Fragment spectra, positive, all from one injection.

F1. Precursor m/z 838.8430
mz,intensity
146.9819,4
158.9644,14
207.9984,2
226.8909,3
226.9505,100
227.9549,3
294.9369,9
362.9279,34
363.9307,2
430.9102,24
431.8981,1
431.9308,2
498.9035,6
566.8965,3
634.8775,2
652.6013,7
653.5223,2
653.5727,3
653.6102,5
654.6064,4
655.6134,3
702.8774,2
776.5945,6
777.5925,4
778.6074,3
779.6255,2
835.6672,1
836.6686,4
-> Likely salt cluster ion: C12H8O20F6Na11+. Retention 734 s.

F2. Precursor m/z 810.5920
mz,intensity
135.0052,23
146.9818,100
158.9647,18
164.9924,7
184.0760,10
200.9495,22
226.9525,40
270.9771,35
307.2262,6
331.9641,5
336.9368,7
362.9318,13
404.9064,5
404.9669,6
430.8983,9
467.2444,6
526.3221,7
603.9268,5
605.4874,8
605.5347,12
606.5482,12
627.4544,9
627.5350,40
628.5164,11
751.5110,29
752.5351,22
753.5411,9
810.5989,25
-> Tentative composition C44H86NNaO8P+. A better scan would help confirm this. Retention 713 s.
Peak formulas, by exact mass: 135.0052 = C5H4NaO3+ | 146.9818 = C2H5NaO4P+ | 164.9924 = C2H7NaO5P+ | 184.0760 = C12H10NO+ | 307.2262 = C19H31O3+ | 526.3221 = C26H50NNaO6P+ | 627.5350 = C41H71O4+ | 810.5989 = C44H86NNaO8P+ precursor

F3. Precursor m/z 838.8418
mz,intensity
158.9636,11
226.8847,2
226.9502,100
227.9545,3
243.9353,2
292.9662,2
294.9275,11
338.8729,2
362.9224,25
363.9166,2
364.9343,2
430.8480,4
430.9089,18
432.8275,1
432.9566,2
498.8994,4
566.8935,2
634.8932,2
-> Likely salt cluster ion: C12H8O20F6Na11+. Retention 705 s.

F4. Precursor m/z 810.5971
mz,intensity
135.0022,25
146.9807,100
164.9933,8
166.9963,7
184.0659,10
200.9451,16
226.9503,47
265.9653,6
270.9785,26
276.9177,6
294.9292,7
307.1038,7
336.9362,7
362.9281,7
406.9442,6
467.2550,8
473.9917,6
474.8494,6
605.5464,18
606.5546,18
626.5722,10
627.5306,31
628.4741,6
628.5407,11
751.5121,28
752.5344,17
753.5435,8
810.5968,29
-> Tentative composition C46H85NO8P+. A better scan would help confirm this. Retention 679 s.

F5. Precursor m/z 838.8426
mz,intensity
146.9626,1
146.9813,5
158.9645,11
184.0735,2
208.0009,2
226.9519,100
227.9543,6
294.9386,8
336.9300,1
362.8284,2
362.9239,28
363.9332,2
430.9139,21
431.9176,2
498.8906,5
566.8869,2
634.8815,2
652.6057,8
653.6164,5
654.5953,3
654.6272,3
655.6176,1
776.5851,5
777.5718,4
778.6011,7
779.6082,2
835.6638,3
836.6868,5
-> Likely salt cluster ion: C12H8O20F6Na11+. Retention 737 s.

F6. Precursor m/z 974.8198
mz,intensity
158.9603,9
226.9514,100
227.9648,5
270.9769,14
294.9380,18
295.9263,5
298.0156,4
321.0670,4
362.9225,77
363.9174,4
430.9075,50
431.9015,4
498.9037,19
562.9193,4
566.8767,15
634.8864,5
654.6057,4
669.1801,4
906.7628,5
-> Likely salt cluster ion: C14H14O28Na15+. Retention 717 s.

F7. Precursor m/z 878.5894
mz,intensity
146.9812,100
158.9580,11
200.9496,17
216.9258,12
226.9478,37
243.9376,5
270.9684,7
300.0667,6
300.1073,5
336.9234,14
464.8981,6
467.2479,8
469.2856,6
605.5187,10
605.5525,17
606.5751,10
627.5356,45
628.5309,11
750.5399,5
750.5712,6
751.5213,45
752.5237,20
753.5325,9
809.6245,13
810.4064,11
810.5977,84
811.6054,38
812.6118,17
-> Tentative composition C47H86NNaO10P+. This ion alone may not settle the call. Retention 729 s.
Peak formulas, by exact mass: 146.9812 = C2H5NaO4P+ | 300.1073 = C13H18NO7+ | 628.5309 = C40H70NO4+ | 750.5712 = C42H82NNaO6P+ | 811.6054 = C46H86NO8P+•

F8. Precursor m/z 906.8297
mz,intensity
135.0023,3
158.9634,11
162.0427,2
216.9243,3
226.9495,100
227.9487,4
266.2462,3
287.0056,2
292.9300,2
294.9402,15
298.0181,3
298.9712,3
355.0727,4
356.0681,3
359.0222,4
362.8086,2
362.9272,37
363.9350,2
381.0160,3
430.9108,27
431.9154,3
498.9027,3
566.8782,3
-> Likely salt cluster ion: C13H13O26Na14+. A better scan would help confirm this. Retention 698 s.

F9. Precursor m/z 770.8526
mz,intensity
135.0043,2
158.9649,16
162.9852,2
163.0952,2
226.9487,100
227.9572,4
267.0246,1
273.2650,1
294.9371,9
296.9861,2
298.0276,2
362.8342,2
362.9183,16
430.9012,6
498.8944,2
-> Likely salt cluster ion: C11H7O18F6Na10+. Retention 704 s.

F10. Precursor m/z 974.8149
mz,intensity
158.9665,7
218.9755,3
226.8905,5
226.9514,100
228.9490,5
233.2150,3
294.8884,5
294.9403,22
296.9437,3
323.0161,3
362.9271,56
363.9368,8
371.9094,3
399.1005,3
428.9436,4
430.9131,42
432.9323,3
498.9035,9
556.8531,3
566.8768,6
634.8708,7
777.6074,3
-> Tentative composition C63H108NO6+. A better scan would help confirm this. Some main peaks are unassigned, so the spectrum may be mixed. Retention 710 s.

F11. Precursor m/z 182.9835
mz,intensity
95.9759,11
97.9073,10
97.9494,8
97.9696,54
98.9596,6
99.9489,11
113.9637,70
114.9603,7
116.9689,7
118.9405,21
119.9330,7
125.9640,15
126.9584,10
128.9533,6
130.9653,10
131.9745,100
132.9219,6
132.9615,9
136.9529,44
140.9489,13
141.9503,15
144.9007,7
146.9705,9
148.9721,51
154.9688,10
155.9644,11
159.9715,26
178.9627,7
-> Likely inorganic or metal-containing ion. Retention 760 s.

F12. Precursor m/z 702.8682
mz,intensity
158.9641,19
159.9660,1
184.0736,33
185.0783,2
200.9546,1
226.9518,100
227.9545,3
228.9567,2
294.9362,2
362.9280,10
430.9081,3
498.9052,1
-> Likely salt cluster ion: C10O10F15Na6+. Retention 735 s.

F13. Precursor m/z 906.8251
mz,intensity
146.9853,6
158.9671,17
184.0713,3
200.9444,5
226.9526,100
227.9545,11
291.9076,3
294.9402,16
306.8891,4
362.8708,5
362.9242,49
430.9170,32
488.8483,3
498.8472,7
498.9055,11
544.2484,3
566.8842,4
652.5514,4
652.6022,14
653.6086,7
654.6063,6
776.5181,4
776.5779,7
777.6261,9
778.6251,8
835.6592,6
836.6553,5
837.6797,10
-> Likely salt cluster ion: C13H13O26Na14+. Retention 739 s.

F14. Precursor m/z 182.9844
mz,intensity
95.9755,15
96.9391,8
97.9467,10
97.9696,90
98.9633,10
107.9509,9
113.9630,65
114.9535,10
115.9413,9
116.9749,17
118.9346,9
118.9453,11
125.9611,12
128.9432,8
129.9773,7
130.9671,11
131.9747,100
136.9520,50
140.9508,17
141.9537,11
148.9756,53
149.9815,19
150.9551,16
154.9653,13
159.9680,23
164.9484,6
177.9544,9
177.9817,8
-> Likely inorganic or metal-containing ion. Retention 754 s.

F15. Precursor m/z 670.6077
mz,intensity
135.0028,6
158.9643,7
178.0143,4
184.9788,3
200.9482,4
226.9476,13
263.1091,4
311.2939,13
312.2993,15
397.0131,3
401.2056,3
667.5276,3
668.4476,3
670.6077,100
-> Likely inorganic or metal-containing ion. A better scan would help confirm this. Retention 690 s.

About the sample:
Source given for the study: animalia
Mass spectrometer: maXis
Preparation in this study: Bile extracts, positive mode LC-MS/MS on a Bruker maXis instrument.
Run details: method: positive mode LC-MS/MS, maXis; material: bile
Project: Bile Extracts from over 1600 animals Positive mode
Tags: Bile Acids, Animals, Bile Salts
